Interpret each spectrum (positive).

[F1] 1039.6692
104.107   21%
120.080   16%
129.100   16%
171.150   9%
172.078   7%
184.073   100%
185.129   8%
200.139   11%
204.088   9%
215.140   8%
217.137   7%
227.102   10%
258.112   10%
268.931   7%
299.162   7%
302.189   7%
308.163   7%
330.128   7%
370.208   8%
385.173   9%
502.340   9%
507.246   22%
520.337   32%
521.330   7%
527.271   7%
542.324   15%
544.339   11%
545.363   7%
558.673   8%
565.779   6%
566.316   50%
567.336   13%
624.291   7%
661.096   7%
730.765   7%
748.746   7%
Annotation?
Tentative composition C52H101N2O14P2+. A better scan would help confirm this. (p = 0.82). tR 375 s.
Fragment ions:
104.107 C5H14NO+
120.080 C8H10N+
184.073 C5H15NO4P+
185.129 C9H17N2O2+
215.140 C10H19N2O3+
227.102 C10H15N2O4+
258.112 C15H16NO3+
299.162 C12H28O6P+
302.189 C15H29NO3P+
308.163 C13H27NO5P+
330.128 C25H16N+
370.208 C15H32NO9+
624.291 C24H52NO13P2+

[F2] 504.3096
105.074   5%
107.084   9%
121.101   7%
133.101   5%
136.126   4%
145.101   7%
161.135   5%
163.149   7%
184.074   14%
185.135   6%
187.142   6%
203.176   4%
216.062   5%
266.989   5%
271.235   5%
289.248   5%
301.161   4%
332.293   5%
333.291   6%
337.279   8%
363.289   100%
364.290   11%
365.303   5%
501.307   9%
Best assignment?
Tentative composition C25H47NO7P+. (p = 0.59). tR 382 s.
Fragment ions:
121.101 C9H13+
133.101 C10H13+
145.101 C11H13+
184.074 C5H15NO4P+
363.289 C23H39O3+ (loss of C2H8NO4P)

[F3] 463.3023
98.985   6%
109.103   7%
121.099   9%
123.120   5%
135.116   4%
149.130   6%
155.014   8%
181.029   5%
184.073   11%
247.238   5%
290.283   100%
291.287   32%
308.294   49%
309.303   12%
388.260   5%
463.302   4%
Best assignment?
Unknown. tR 384 s.

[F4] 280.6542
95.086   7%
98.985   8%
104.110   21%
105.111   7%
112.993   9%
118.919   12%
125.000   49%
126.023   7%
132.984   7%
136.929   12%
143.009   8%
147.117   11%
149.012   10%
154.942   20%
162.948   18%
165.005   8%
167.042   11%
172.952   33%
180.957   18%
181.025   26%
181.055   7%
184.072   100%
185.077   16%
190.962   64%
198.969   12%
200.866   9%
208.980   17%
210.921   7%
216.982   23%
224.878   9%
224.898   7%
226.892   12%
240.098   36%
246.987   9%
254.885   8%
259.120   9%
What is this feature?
Unknown. tR 396 s.

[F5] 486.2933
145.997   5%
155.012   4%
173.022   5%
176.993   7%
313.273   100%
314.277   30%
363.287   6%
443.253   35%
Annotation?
A weak lead: LPE O-18:2, C23H46NO6P, [M+Na]+. (p = 0.54). tR 406 s.
Fragment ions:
145.997 C2H6NNaO3P+
173.022 C3H10O6P+
313.273 C19H37O3+ (loss of C4H9NNaO3P)
363.287 C21H40NaO3+ (loss of C2H6NO3P)
443.253 C21H41NaO6P+ (loss of C2H5N)

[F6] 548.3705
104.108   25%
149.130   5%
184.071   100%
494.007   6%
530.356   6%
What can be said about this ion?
Ion formula C28H55NO7P+; adduct and structure open. A better scan would help confirm this. tR 413 s.

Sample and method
Organism: Mus musculus
MS platform: impact
Material: caecum tissue
Health: healthy
Method: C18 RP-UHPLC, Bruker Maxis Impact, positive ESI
Extract: methanol-water (1:1)
Study: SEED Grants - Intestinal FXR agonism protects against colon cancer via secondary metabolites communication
Keywords: SEED Grants, Mouse, GNPS, Metabolomics
MassIVE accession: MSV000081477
